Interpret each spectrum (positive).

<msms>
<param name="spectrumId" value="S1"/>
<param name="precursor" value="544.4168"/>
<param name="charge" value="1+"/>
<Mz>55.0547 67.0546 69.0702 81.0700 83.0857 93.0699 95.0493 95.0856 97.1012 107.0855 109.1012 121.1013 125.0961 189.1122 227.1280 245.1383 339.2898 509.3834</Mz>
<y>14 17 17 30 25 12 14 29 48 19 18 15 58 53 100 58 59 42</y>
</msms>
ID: Ion formula probably C30H58NO7+. RT 5.8 min.

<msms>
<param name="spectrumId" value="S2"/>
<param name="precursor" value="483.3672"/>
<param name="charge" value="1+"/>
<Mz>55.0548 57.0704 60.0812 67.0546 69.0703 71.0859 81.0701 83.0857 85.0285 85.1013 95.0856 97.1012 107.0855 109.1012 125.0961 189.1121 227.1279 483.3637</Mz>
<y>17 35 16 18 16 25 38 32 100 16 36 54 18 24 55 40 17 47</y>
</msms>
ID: Ion formula probably C28H51O6+. RT 5.8 min.

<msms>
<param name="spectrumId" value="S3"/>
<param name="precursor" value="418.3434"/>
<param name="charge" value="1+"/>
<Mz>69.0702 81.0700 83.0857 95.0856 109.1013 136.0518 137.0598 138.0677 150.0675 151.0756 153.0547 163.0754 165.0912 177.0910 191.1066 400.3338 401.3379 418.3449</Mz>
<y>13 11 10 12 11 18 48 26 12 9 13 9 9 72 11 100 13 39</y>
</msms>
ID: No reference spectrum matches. Candidate ion formulas, none certain: C25H44N3O2+ (score 0.84, explains 96%). The first would be C25H43N3O2 as [M+H]+. Precursor loses H2O to 400.3338. Low-mass fragments fit 109.1013 C8H13+, 95.0856 C7H11+, 83.0857 C6H11+, 81.0700 C6H9+, 69.0702 C5H9+. RT 5.8 min.

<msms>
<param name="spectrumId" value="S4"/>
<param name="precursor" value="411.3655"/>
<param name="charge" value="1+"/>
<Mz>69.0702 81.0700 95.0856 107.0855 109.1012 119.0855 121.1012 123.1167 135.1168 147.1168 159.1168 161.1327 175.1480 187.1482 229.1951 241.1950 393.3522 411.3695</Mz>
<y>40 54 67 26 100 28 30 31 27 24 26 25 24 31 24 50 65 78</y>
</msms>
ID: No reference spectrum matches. No formula scored well. Low-mass fragments fit 123.1167 C9H15+, 109.1012 C8H13+, 95.0856 C7H11+, 81.0700 C6H9+, 69.0702 C5H9+. RT 5.9 min.

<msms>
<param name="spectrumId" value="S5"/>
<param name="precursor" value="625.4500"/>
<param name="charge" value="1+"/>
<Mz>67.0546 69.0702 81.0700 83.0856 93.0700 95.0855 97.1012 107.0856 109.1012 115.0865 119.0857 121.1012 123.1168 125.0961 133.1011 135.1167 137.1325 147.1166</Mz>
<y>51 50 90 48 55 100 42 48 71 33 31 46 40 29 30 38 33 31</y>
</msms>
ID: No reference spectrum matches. Candidate ion formulas, none certain: C32H65O11+ (score 0.09, explains 96%). Low-mass fragments fit 109.1012 C8H13+, 95.0855 C7H11+, 93.0700 C7H9+, 81.0700 C6H9+, 67.0546 C5H7+. RT 5.8 min.

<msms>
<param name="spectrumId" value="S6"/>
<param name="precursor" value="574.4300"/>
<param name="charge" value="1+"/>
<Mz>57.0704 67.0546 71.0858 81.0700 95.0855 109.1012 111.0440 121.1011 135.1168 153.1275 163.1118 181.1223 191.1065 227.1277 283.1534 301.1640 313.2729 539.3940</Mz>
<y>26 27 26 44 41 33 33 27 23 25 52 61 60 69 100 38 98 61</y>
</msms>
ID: Ion formula probably C31H60NO8+. RT 5.8 min.

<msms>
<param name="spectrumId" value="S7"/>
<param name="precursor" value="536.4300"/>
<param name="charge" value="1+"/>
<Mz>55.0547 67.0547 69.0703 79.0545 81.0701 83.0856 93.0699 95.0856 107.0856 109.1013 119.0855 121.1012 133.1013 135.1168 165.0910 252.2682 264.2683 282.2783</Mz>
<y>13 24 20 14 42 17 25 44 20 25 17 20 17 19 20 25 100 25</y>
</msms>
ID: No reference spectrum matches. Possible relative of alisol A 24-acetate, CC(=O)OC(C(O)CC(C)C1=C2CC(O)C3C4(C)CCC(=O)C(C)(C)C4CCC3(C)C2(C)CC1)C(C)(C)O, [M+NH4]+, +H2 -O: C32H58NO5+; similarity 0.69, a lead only. Candidate ion formulas, none certain: C32H58NO5+ (score 0.83, explains 100%). The first would be C32H54O5 as [M+NH4]+. Low-mass fragments fit 109.1013 C8H13+, 95.0856 C7H11+, 93.0699 C7H9+, 81.0701 C6H9+, 67.0547 C5H7+. RT 5.8 min.

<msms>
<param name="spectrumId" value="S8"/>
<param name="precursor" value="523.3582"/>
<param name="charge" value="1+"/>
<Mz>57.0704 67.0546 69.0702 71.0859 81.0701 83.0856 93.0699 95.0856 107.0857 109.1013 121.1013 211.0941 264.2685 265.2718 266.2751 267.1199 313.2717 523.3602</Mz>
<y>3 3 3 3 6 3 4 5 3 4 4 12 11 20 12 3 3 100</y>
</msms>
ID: Ion formula probably C28H52NaO7+. This scan alone may not settle the call. (p = 0.90). RT 5.8 min.

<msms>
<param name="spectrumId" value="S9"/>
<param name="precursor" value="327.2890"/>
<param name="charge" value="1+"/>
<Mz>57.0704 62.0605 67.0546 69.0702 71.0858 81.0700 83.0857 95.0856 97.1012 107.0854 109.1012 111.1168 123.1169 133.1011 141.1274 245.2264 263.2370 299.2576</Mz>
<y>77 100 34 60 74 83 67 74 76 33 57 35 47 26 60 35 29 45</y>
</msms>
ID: Ion formula probably C20H39O3+. (p = 0.70). RT 5.8 min.

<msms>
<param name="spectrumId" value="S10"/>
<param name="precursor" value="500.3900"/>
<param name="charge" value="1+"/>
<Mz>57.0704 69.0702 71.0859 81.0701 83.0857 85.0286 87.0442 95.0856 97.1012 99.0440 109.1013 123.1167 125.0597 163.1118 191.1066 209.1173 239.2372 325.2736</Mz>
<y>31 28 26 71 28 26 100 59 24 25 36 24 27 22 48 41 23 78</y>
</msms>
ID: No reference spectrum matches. No formula scored well. Low-mass fragments fit 109.1013 C8H13+, 95.0856 C7H11+, 87.0442 C4H7O2+, 81.0701 C6H9+, 57.0704 C4H9+. RT 5.7 min.

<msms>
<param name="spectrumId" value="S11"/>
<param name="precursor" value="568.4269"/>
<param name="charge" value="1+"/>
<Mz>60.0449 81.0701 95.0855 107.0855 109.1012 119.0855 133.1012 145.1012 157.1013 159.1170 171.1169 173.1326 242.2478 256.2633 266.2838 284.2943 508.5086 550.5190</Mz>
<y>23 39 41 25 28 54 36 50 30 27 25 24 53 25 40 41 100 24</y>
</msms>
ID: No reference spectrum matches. No formula scored well. Low-mass fragments fit 157.1013 C12H13+, 145.1012 C11H13+, 119.0855 C9H11+, 95.0855 C7H11+, 81.0701 C6H9+. RT 6.0 min.

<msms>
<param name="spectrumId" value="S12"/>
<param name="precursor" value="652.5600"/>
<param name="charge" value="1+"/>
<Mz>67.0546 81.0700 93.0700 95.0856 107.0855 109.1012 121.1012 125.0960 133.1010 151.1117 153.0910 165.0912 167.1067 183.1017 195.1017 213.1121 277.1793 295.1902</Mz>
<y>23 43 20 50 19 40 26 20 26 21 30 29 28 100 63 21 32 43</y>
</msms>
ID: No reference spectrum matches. Candidate ion formulas, none certain: C38H74N3O5+ (score 0.09, explains 100%). Low-mass fragments fit 109.1012 C8H13+, 95.0856 C7H11+, 93.0700 C7H9+, 81.0700 C6H9+, 67.0546 C5H7+. RT 6.0 min.

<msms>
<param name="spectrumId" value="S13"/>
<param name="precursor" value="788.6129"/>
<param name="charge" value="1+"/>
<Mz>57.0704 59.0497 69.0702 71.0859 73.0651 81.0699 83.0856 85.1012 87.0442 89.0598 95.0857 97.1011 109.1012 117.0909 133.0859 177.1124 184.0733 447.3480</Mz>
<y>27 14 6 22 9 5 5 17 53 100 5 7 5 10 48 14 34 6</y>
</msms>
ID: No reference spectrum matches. No formula scored well. Low-mass fragments fit 89.0598 C4H9O2+, 87.0442 C4H7O2+, 85.1012 C6H13+, 71.0859 C5H11+, 57.0704 C4H9+. Possible markers: 89.0598 (polyethylene glycol unit). RT 5.9 min.

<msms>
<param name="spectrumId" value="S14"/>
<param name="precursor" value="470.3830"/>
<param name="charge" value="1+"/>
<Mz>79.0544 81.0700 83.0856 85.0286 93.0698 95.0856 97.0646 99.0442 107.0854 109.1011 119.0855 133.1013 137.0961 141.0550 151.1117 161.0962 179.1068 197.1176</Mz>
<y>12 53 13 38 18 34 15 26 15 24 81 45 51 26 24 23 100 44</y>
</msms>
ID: Ion formula probably C27H52NO5+. This ion alone may not settle the call. (p = 0.53). RT 5.9 min.

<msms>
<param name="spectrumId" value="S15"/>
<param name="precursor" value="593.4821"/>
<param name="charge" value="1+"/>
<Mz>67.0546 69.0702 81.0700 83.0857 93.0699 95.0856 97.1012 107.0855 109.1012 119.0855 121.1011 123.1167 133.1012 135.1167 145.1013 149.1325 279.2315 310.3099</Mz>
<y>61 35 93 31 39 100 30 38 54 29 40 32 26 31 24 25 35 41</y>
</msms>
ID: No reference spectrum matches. No formula scored well. Low-mass fragments fit 109.1012 C8H13+, 95.0856 C7H11+, 93.0699 C7H9+, 81.0700 C6H9+, 67.0546 C5H7+. RT 5.8 min.

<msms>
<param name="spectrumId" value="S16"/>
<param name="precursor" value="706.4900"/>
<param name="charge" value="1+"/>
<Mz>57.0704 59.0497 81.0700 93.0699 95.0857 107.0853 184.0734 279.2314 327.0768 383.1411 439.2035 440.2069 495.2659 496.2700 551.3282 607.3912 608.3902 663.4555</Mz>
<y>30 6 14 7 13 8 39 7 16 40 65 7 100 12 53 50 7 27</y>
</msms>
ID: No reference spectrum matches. Candidate ion formulas, none certain: C37H74NO7P2+ (score 0.12, explains 97%). Low-mass fragments fit 107.0853 C8H11+, 95.0857 C7H11+, 93.0699 C7H9+, 81.0700 C6H9+, 57.0704 C4H9+. RT 5.9 min.

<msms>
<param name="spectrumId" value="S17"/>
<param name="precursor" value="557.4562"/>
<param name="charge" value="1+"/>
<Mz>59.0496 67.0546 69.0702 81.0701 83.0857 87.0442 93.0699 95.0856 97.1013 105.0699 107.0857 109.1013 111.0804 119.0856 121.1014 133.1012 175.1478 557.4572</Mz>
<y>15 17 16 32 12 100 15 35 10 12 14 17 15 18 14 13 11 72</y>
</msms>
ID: Ion formula probably C36H61O4+. This scan alone may not settle the call. (p = 0.71). RT 6.0 min.

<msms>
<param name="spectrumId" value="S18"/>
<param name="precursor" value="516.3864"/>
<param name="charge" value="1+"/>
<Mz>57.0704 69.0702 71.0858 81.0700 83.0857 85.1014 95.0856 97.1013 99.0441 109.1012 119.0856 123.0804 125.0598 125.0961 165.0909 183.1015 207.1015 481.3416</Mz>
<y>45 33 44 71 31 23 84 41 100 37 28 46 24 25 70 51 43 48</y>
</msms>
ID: C28H54NO7+; most likely C28H50O7 as [M+NH4]+. No structure assigned. (p = 0.81). RT 5.8 min.

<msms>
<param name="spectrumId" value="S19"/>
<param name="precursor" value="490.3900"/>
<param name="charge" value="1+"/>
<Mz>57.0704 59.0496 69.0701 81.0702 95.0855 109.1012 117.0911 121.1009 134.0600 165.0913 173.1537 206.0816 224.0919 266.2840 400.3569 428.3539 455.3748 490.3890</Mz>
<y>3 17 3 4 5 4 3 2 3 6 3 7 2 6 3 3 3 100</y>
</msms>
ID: Ion formula probably C30H52NO4+. (p = 0.53). RT 5.9 min.

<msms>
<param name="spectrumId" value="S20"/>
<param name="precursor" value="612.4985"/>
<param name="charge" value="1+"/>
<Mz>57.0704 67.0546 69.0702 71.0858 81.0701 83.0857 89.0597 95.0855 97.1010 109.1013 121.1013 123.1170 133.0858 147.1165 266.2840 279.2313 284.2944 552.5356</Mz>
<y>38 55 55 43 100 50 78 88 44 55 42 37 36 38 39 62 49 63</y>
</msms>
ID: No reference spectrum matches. No formula scored well. Low-mass fragments fit 109.1013 C8H13+, 95.0855 C7H11+, 89.0597 C4H9O2+, 81.0701 C6H9+, 69.0702 C5H9+. Possible markers: 89.0597 (polyethylene glycol unit). RT 6.0 min.

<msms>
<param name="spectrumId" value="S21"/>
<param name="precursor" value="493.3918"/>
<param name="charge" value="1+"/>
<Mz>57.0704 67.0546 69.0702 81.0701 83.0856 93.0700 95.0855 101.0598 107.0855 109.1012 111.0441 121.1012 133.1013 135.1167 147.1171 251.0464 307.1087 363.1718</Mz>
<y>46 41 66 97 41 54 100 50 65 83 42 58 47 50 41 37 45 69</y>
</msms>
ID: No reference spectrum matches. No formula scored well. Low-mass fragments fit 109.1012 C8H13+, 107.0855 C8H11+, 95.0855 C7H11+, 81.0701 C6H9+, 69.0702 C5H9+. RT 5.8 min.

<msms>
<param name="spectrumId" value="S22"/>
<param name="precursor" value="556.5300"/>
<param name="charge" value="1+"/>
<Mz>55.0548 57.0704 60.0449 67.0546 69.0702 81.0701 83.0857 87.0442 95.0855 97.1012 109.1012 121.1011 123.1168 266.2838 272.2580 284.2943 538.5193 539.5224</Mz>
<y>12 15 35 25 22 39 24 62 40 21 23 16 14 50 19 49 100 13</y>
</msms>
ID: C34H70NO4+; most likely C34H69NO4 as [M+H]+. No structure assigned. (p = 0.97). RT 5.8 min.

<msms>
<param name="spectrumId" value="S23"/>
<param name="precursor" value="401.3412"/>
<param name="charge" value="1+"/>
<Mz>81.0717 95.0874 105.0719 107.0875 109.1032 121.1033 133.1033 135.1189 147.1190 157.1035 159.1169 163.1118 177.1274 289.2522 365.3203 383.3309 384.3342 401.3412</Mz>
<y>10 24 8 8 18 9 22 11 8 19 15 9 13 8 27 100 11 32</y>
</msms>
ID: C27H45O2+; most likely C27H44O2 as [M+H]+. No structure assigned. This scan alone may not settle the call. (p = 0.79). RT 5.9 min.
Possible structures for C27H44O2 [M+H]+ (probability): 0.30 alfacalcidol, C=C1C(=CC=C2CCCC3(C)C2CCC3C(C)CCCC(C)C)CC(O)CC1O | 0.10 7-Oxocholesterol, CC(C)CCCC(C)C1CCC2C3C(=O)C=C4CC(O)CCC4(C)C3CCC12C | 0.09 C=C1CCC(O)CC1=CC(O)=C1CCCC2(C)C1CCC2C(C)CCCC(C)C | 0.05 CC(C)CCCC(C)C1CCC2C3CC(O)C4=CC(=O)CCC4(C)C3CCC12C | 0.46 other

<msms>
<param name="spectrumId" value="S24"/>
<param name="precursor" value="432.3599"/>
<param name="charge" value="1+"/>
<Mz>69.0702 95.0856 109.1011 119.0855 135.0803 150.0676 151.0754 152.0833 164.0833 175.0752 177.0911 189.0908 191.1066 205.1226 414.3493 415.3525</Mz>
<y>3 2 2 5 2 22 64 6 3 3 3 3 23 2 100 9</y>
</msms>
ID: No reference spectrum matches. Candidate ion formulas, none certain: C26H46N3O2+ (score 0.59, explains 94%). The first would be C26H45N3O2 as [M+H]+. Precursor loses H2O to 414.3493. RT 5.8 min.

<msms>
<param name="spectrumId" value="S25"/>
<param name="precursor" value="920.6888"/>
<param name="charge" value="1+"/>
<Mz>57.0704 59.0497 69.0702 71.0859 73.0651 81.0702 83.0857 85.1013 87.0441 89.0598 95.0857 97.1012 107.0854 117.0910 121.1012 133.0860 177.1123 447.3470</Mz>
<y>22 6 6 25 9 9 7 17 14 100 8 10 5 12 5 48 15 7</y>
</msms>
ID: [M+NH4]+ of C46H94O16; a weak lead is CCCCCCCCCCCCCCCCOCCOCCOCCOCCOCCOCCOCCOCCOCCOCCOCCOCCOCCOCCOCCO or something close to it. This scan alone may not settle the call. (p = 0.51). RT 5.9 min.
Possible structures for C46H94O16 [M+NH4]+ (probability): 0.30 CCCCCCCCCCCCCCCCOCCOCCOCCOCCOCCOCCOCCOCCOCCOCCOCCOCCOCCOCCOCCO | 0.70 other

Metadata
Source: Homo sapiens
Instrument: Q Exactive
This injection: extract: ethanol-water (9:1); clinical group: healthy; method: C18 positive ESI, Q Exactive; material: feces
Study: Amerindians UrbanizationGradient
Repository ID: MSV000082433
